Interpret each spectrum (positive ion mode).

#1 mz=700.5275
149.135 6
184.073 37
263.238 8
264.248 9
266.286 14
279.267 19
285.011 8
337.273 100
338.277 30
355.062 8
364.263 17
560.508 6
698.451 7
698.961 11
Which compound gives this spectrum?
Ion formula C39H75NO7P+; adduct and structure open. Eluted at 581 s.

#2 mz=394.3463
119.075 1
121.028 1
121.093 1
133.089 1
134.097 13 C9H12N+
134.160 1
135.099 1
251.130 1
313.214 1
322.253 4 C23H32N+ (loss of C5H12)
323.260 2
336.267 2
355.257 1
394.347 100 C28H44N+ precursor
Which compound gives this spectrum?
Tentatively DODPA, CC(C)(C)CC(C)(C)c1ccc(Nc2ccc(C(C)(C)CC(C)(C)C)cc2)cc1 or a related isomer (C28H43N, [M+H]+). A better scan would help confirm this. Eluted at 594 s.
Ranked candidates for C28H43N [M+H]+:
DODPA, CC(C)(C)CC(C)(C)c1ccc(Nc2ccc(C(C)(C)CC(C)(C)C)cc2)cc1, p=43%
CCC(C)CC(C)(C)c1ccc(Nc2ccc(C(C)(C)CC(C)(C)C)cc2)cc1, p=6%
other, p=51%

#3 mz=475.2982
93.075 5
251.046 100
252.052 17
253.042 5
269.065 5
307.111 100 C16H20O4P+
308.118 14 C16H21O4P+•
362.979 5
363.175 69 C20H28O4P+
364.171 17
365.179 5
419.237 7 C24H36O4P+ (loss of C4H8)
431.250 5
473.347 5
Best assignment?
[M+H]+ of C28H43O4P; best candidate, uncertain: bis(2,4-ditert-butylphenyl) hydrogen phosphate, CC(C)(C)c1ccc(OP(=O)(O)Oc2ccc(C(C)(C)C)cc2C(C)(C)C)c(C(C)(C)C)c1. Likely class: Organic phosphoric acids and derivatives. A better scan would help confirm this. Eluted at 596 s.
Ranked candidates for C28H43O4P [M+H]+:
bis(2,4-ditert-butylphenyl) hydrogen phosphate, CC(C)(C)c1ccc(OP(=O)(O)Oc2ccc(C(C)(C)C)cc2C(C)(C)C)c(C(C)(C)C)c1, p=53%
other, p=47%

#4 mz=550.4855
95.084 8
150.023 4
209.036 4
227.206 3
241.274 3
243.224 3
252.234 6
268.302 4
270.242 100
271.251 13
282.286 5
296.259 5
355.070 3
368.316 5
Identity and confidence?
Tentative composition C34H64NO4+. A better scan would help confirm this. Eluted at 606 s.

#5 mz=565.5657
280.127 6
281.303 13
282.279 100 C18H36NO+
283.287 24
285.288 7
299.303 25
309.326 12
310.312 81 C20H40NO+
311.311 12
327.339 13 C20H43N2O+
327.398 6
340.283 7
509.320 7
565.569 8 C36H73N2O2+ precursor
Which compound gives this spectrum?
[M+H]+ of C36H72N2O2; probably N-[2-(hexadecanoylamino)ethyl]octadecanamide, CCCCCCCCCCCCCCCCCC(=O)NCCNC(=O)CCCCCCCCCCCCCCC or a near isomer. Likely class: Fatty Acyls. A better scan would help confirm this. Eluted at 609 s.
Ranked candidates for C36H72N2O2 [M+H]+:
N-[2-(hexadecanoylamino)ethyl]octadecanamide, CCCCCCCCCCCCCCCCCC(=O)NCCNC(=O)CCCCCCCCCCCCCCC, p=73%
other, p=27%

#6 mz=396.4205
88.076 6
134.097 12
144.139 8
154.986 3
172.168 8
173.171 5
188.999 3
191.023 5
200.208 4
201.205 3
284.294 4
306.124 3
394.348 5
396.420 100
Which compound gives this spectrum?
Tentative composition C26H54NO+. A better scan would help confirm this. Eluted at 616 s.

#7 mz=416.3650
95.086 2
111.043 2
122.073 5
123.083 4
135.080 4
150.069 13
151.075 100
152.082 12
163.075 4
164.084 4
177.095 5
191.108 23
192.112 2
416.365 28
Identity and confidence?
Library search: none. Candidate ion formulas, none certain: C24H51NO2P+, score 0.13. Eluted at 617 s.

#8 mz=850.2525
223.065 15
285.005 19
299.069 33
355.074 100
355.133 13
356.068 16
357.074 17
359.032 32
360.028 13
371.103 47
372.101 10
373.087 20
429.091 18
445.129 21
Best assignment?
Reads as siloxane background ion. Eluted at 623 s.

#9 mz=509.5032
85.107 7
190.018 7
253.264 14 C16H33N2+
254.249 100 C16H32NO+
255.248 18
271.272 8
281.297 8 C18H37N2+
282.280 90 C18H36NO+
289.787 8
299.301 9
310.311 16 C20H40NO+
336.798 7
381.803 7
444.806 8
Best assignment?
Ion C32H65N2O2+, likely [M+H]+ of C32H64N2O2; structure open. Likely class: Fatty Acyls. Eluted at 633 s.
Ranked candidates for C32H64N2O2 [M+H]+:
N-[2-(tetradecanoylamino)ethyl]hexadecanamide, CCCCCCCCCCCCCCCC(=O)NCCNC(=O)CCCCCCCCCCCCC, p=50%
other, p=50%

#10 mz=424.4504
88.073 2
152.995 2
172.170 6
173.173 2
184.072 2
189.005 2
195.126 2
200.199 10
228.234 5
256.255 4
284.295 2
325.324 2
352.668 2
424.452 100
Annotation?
Tentative composition C28H58NO+. A better scan would help confirm this. Eluted at 648 s.

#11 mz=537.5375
149.010 1
189.015 2
200.104 2
253.081 2
261.027 2
281.295 14 C18H37N2+
282.280 100 C18H36NO+
282.327 1
283.282 22
284.285 3
299.308 15 C18H39N2O+
300.310 2
310.306 3
311.309 1
What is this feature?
Tentatively N-[2-(hexadecanoylamino)ethyl]hexadecanamide, CCCCCCCCCCCCCCCC(=O)NCCNC(=O)CCCCCCCCCCCCCCC or a related isomer (C34H68N2O2, [M+H]+). A better scan would help confirm this. Eluted at 676 s.
Ranked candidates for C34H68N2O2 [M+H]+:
N-[2-(hexadecanoylamino)ethyl]hexadecanamide, CCCCCCCCCCCCCCCC(=O)NCCNC(=O)CCCCCCCCCCCCCCC, p=68%
other, p=32%

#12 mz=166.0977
83.063 14
93.048 5
107.062 12
109.090 5
120.947 5
121.095 5
123.091 11
124.087 100 C6H10N3+ (loss of C2H2O)
125.091 17
135.107 4
136.094 6
147.091 6
148.086 11
150.020 5
What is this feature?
Ion C8H12N3O+, likely [M+H]+ of C8H11N3O; structure open. Eluted at 728 s.
Ranked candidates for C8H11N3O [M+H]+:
CC(=O)Nc1cc(C)cc(N)n1 (in silico), p=6%
CC(=O)Nc1ccc(C)c(N)n1 (in silico), p=4%
CC(=O)Nc1nc(N)ccc1C (in silico), p=4%
other, p=86%

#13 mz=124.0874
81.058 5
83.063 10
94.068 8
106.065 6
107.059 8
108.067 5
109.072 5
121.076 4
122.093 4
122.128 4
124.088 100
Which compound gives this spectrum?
Ion formula C6H10N3+; adduct and structure open. A better scan would help confirm this. Eluted at 729 s.

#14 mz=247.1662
95.062 4
107.061 8 C6H7N2+
124.087 100 C6H10N3+
125.092 15
148.088 38 C8H10N3+ (loss of C4H9N3)
149.087 7
161.104 3
163.127 3
165.115 6 C8H13N4+ (loss of C4H6N2)
166.113 3
189.105 3
190.118 2
205.119 2
206.090 3
Which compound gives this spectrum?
Tentative composition C12H19N6+. Eluted at 729 s.

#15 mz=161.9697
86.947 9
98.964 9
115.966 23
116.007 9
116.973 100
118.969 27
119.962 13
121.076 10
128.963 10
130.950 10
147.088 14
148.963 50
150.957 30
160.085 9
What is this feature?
Reads as inorganic or metal-containing ion. Eluted at 731 s.

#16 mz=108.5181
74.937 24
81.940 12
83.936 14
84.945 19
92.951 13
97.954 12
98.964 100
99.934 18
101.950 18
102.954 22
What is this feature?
Reads as inorganic or metal-containing ion. Eluted at 731 s.

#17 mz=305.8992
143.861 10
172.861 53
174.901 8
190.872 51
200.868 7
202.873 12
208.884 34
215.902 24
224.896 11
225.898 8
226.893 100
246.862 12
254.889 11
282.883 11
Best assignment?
Reads as inorganic or metal-containing ion. Eluted at 739 s.

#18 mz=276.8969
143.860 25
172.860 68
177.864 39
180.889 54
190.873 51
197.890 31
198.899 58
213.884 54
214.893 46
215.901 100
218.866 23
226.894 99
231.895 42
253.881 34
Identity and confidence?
Reads as inorganic or metal-containing ion. Eluted at 744 s.

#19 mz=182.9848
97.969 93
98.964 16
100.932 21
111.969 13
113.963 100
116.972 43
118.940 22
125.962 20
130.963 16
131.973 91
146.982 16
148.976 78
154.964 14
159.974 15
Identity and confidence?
Reads as inorganic or metal-containing ion. Eluted at 747 s.

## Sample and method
Species: Homo sapiens
MS platform: maXis
This injection: clinical group: healthy; method: positive ESI, C18 RP-UPLC, maXis Impact, 10 uL injection; material: breast milk; extract: methanol-water (4:1)
Tags: breast milk, GNPS, SEED CMI
